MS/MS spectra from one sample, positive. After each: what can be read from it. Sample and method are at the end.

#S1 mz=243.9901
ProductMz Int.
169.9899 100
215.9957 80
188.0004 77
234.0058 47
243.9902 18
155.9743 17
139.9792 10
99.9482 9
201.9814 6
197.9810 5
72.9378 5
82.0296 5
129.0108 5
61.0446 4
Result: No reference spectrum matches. No confident formula. Neutral losses: CO to 215.9957, C2H2O3 to 169.9899. Fragments with one fitting formula: 82.0296 C4H4NO+. Retention time: 3.8 min.

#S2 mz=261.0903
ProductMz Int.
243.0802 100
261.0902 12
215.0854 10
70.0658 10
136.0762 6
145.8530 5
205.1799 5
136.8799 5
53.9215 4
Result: Ion C10H17N2O4S+, likely [M+H]+ of C10H16N2O4S; structure open. This scan alone may not settle the call. Estimated probability 0.77. Retention time: 3.8 min.
Fragment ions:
70.0658 C4H8N+
136.0762 C8H10NO+
215.0854 C9H15N2O2S+ (loss of CH2O2)
243.0802 C10H15N2O3S+ (loss of H2O)
261.0902 C10H17N2O4S+ (precursor)

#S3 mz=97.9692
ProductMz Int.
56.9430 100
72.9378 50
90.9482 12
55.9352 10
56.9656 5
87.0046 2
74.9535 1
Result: Reads as inorganic or metal-containing ion. Estimated probability 0.80. Retention time: 3.8 min.

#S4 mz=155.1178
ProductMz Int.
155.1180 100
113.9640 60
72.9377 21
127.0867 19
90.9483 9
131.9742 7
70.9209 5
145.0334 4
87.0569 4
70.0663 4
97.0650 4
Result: Tentative composition C8H15N2O+. This scan alone may not settle the call. Retention time: 3.7 min.

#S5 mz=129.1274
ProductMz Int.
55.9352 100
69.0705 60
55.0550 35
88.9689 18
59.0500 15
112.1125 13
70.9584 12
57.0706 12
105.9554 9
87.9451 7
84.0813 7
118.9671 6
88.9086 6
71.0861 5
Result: Ion C8H17O+, likely [M+H]+ of C8H16O; structure open. Retention time: 3.7 min.

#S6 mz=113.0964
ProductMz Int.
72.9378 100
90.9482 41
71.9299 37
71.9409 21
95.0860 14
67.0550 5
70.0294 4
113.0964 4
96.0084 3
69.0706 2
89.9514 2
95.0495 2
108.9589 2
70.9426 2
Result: Tentative composition C7H13O+. Much of the strong signal is not assigned to this ion. Retention time: 3.7 min.

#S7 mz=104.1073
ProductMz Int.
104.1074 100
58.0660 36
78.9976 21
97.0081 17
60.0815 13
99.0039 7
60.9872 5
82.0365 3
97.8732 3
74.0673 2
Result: [M]+ of C5H14NO; best candidate, uncertain: Choline, C[N+](C)(C)CCO. Retention time: 3.8 min.

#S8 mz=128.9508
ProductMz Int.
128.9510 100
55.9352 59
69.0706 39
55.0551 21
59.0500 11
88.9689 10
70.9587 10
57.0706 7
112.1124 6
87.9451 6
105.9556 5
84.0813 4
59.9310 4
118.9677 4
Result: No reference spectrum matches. No confident formula. Retention time: 3.7 min.

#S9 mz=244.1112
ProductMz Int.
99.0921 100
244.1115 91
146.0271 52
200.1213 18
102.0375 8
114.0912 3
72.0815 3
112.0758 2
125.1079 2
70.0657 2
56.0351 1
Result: Tentative composition C10H18N3O2S+. Estimated probability 0.81. Retention time: 3.9 min.
Fragment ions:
99.0921 C5H11N2+
102.0375 C4H8NS+
146.0271 C5H8NO2S+ (loss of C5H10N2)
244.1115 C10H18N3O2S+ (precursor)

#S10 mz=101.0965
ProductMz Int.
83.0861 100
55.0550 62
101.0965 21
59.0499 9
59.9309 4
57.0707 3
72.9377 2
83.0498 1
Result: Ion C6H13O+, likely [M+H]+ of C6H12O; structure open. Estimated probability 0.74. Retention time: 3.8 min.
Fragment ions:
55.0550 C4H7+ (loss of C2H6O)
59.0499 C3H7O+ (loss of C3H6)
83.0861 C6H11+ (loss of H2O)
101.0965 C6H13O+ (precursor)

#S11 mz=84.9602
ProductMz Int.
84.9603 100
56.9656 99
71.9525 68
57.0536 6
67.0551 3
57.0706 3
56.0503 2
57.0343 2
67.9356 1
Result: Reads as inorganic or metal-containing ion. This scan alone may not settle the call. Estimated probability 0.77. Retention time: 3.8 min.

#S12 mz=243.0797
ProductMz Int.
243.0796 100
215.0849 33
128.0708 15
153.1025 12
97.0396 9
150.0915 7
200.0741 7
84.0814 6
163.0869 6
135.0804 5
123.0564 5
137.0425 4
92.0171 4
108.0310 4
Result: Tentative composition C10H15N2O3S+. This ion alone may not settle the call. Estimated probability 0.68. Retention time: 3.8 min.
Fragment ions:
84.0814 C5H10N+
92.0171 C2H6NOS+
97.0396 C4H5N2O+
123.0564 C6H7N2O+
128.0708 C6H10NO2+
135.0804 C9H11O+
137.0425 C8H9S+
150.0915 C9H12NO+ (loss of CH3NO2S)
153.1025 C8H13N2O+ (loss of C2H2O2S)
163.0869 C9H11N2O+ (loss of CH4O2S)
200.0741 C9H14NO2S+ (loss of HNCO)
215.0849 C9H15N2O2S+ (loss of CO)
243.0796 C10H15N2O3S+ (precursor)

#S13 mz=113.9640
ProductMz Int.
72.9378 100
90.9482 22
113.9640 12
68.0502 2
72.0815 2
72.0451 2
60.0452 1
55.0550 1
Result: Likely iron adduct ion: FeC2H4NO+. Estimated probability 0.97. Retention time: 3.8 min.

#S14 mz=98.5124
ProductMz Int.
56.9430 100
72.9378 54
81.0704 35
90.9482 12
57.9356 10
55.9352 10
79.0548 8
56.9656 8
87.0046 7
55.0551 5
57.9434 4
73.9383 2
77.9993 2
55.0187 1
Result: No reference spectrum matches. No confident formula. Retention time: 3.7 min.

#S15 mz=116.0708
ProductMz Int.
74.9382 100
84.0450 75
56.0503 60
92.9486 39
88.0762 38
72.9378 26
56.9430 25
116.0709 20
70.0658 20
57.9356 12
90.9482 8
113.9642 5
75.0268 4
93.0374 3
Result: Ion C5H10NO2+, likely [M+H]+ of C5H9NO2; structure open. Retention time: 3.8 min.

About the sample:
Organism: Caenorhabditis elegans
Acquired on: Q Exactive HF
Study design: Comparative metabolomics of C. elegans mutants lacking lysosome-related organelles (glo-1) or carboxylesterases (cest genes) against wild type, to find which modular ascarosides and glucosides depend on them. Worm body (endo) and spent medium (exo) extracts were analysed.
Genotype: glo-1 null mutant
Material: worm body (endo-metabolome)
Method: MS2 acquisition: top5
Title: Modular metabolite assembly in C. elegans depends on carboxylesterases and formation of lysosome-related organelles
Keywords: metabolomics, C. elegans, carboxylesterase, biosynthesis, Lysosome related organelles, Gut granules
Accession: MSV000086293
